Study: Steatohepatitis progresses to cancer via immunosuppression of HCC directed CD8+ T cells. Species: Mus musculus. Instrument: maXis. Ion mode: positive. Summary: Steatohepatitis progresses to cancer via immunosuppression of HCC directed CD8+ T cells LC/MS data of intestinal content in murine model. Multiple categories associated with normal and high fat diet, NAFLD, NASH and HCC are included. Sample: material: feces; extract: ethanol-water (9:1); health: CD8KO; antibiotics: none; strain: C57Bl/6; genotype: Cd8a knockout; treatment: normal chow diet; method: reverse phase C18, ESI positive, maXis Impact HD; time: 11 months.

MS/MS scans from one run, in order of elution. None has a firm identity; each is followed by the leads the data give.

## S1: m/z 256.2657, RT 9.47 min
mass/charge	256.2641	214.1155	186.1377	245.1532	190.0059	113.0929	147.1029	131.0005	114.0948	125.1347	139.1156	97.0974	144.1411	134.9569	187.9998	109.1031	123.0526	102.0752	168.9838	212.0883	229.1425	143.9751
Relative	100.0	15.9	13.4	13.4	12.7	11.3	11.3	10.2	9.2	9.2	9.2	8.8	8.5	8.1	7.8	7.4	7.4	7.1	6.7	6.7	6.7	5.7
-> Best ion formula, uncertain: C16H34NO+. This scan alone may not settle the call.

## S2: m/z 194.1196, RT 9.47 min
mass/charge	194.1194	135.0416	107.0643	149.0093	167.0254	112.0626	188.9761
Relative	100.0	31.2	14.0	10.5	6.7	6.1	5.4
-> Best ion formula, uncertain: C11H16NO2+. This scan alone may not settle the call.

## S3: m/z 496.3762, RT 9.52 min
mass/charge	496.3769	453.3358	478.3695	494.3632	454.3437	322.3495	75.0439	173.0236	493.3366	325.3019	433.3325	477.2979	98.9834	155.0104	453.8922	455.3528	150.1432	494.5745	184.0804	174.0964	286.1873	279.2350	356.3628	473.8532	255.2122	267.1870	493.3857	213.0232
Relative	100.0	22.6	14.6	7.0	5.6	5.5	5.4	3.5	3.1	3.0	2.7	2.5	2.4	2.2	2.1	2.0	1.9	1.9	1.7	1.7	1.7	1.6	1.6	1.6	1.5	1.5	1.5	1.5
assignment	C25H55NO6P+ (precursor)	C23H50O6P+ loss of C2H5N	C25H53NO5P+ loss of H2O	-	-	C22H44N+	C3H7O2+	-	-	-	-	-	H4O4P+	C3H8O5P+	-	C23H52O6P+ loss of C2H3N	-	-	-	-	-	-	-	-	C19H27+	-	-	-
-> Best ion formula, uncertain: C25H55NO6P+. This scan alone may not settle the call. Estimated probability 0.76.

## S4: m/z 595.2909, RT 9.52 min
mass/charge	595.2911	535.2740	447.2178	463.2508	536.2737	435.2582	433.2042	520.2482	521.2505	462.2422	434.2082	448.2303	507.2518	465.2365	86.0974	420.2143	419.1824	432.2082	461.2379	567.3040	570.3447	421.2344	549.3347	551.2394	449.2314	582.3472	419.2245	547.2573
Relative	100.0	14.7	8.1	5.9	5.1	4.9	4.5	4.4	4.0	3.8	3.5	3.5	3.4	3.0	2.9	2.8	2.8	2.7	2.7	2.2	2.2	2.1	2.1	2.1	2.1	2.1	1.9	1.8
assignment	C35H39N4O5+ (precursor)	C33H35N4O3+ loss of C2H4O2	-	C30H31N4O+	-	-	-	C34H34NO4+ loss of CH5N3O	-	-	-	C31H30NO2+	-	-	C5H12N+	C26H30NO4+	-	C29H26N3O+	-	C34H39N4O4+ loss of CO	-	C27H33O4+	-	-	-	-	-	-
-> Best ion formula, uncertain: C35H39N4O5+. This scan alone may not settle the call. Estimated probability 0.61.

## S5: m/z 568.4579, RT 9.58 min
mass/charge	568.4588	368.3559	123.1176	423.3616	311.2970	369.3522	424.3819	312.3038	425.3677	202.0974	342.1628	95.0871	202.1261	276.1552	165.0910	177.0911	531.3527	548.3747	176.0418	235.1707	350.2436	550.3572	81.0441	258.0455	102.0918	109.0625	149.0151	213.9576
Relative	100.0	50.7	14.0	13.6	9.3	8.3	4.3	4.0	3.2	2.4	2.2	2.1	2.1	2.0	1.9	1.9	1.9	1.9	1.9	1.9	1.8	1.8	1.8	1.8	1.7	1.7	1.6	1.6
assignment	C33H62NO6+ (precursor)	C23H46NO2+	C9H15+	C30H47O+	C20H39O2+	-	C26H50NO3+	-	-	-	-	C7H11+	-	-	-	-	-	-	-	-	-	-	-	-	-	-	-	-
-> Likely formula C33H61NO6 ([M+H]+, ion C33H62NO6+). This scan alone may not settle the call. Estimated probability 0.82.
Ranked candidates for C33H61NO6 [M+H]+: CCCCCCCCCCCCCCCCCC(=O)OCCN1C(C)(C)CC(OC(=O)CCC(=O)O)CC1(C)C (in silico): 0.18; something else: 0.82

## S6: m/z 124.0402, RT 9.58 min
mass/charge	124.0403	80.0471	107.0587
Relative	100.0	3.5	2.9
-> Best ion formula, uncertain: C6H6NO2+. This scan alone may not settle the call.

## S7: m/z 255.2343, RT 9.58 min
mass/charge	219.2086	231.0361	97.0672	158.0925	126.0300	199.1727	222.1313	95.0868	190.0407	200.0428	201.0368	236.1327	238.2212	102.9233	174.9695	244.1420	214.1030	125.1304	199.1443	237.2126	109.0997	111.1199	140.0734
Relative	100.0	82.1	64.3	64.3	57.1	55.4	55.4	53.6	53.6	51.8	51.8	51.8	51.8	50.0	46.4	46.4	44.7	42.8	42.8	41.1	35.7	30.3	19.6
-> Best ion formula, uncertain: C16H31O2+. This scan alone may not settle the call. Some main peaks are unassigned, so the spectrum may be mixed.

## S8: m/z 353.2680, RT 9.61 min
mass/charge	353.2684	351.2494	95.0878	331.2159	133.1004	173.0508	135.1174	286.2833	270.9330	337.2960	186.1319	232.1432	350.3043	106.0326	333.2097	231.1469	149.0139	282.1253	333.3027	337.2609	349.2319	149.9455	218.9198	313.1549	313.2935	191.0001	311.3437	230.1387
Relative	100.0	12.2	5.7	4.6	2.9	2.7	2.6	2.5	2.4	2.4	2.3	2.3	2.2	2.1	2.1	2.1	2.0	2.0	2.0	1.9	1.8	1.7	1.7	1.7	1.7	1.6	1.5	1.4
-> Composition C19H38NaO4+; not identified further. This ion alone may not settle the call.

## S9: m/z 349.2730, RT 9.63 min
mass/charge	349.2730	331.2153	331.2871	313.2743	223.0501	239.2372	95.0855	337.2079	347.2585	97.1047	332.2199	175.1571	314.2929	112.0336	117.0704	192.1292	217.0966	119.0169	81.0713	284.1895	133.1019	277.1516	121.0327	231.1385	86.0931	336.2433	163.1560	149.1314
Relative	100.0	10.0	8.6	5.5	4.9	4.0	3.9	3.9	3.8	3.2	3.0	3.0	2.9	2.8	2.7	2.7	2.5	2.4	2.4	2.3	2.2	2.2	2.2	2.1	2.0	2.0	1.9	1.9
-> Best ion formula, uncertain: C20H38NaO3+. This ion alone may not settle the call.

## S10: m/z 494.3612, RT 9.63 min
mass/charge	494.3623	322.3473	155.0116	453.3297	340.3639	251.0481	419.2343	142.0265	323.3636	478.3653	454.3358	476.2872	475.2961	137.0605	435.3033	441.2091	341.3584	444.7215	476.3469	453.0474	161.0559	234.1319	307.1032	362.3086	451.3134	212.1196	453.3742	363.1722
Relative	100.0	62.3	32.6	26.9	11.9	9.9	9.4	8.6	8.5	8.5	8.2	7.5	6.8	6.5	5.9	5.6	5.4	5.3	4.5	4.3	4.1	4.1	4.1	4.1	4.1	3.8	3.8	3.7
assignment	C25H53NO6P+ (precursor)	C22H44N+	-	-	-	-	-	C2H9NO4P+	-	-	-	-	-	C8H9O2+	-	-	-	-	C25H51NO5P+ loss of H2O	-	-	-	-	C23H40NO2+	-	-	-	-
-> Tentatively the lipid LPE O-20:1 (C25H52NO6P, [M+H]+). Estimated probability 0.58.

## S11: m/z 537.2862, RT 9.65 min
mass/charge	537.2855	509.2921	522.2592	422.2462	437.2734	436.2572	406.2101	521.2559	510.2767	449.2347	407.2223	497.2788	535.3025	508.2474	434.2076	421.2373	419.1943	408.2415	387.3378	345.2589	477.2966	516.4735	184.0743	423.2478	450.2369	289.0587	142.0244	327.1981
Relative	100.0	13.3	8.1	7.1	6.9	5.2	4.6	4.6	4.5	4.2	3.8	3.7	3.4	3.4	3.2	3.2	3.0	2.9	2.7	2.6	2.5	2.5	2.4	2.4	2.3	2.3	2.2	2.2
assignment	C33H37N4O3+ (precursor)	C32H37N4O2+ loss of CO	-	-	C29H33N4+	-	C24H28N3O3+	C32H33N4O3+ loss of CH4	C32H36N3O3+ loss of HCN	C29H29N4O+ loss of C4H8O2	C27H27N4+	C32H37N2O3+ loss of CN2	-	-	-	-	-	-	-	-	-	-	-	-	-	C17H9N2O3+	C4H4N3O3+	C21H27O3+
-> Likely formula C33H36N4O3 ([M+H]+, ion C33H37N4O3+). This scan alone may not settle the call. Estimated probability 0.75.

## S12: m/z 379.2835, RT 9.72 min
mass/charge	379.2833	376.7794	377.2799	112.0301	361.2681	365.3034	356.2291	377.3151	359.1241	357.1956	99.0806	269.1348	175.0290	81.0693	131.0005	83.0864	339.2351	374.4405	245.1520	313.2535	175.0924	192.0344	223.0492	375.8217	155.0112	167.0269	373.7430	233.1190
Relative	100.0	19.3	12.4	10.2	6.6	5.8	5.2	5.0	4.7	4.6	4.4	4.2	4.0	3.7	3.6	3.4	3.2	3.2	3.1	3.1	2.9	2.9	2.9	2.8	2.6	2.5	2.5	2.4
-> Best ion formula, uncertain: C21H40NaO4+. This scan alone may not settle the call.

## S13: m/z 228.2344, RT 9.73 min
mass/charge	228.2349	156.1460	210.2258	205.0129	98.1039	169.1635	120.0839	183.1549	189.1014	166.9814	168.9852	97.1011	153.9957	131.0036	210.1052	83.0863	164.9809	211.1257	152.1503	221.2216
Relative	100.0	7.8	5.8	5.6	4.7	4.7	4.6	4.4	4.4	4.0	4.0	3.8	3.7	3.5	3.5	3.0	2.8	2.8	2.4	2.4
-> Best ion formula, uncertain: C14H30NO+. This scan alone may not settle the call.

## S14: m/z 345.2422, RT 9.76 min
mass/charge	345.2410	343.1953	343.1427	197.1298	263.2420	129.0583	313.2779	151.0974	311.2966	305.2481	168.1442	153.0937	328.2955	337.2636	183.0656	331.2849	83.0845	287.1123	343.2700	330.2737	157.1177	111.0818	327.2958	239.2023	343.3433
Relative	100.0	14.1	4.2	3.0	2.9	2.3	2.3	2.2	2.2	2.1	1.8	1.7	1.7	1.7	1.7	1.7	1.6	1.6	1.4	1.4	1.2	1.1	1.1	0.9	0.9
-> Best ion formula, uncertain: C22H33O3+. This scan alone may not settle the call.

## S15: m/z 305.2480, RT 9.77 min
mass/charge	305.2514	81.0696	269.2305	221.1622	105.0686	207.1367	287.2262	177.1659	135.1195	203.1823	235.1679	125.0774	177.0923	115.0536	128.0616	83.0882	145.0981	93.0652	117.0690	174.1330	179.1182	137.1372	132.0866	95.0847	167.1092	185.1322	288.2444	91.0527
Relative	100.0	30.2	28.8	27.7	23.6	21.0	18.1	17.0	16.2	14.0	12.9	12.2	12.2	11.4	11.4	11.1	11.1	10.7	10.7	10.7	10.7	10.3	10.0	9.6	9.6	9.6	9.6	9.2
assignment	C20H33O2+ (precursor)	C6H9+	C20H29+ loss of 2 H2O	-	C8H9+	C13H19O2+ loss of C7H14	-	C13H21+	-	C15H23+	C15H23O2+ loss of C5H10	-	C11H13O2+	C9H7+	-	-	-	-	C9H9+	-	-	-	-	C7H11+	C10H15O2+	-	-	C7H7+
-> Best ion formula, uncertain: C20H33O2+. Estimated probability 0.86.
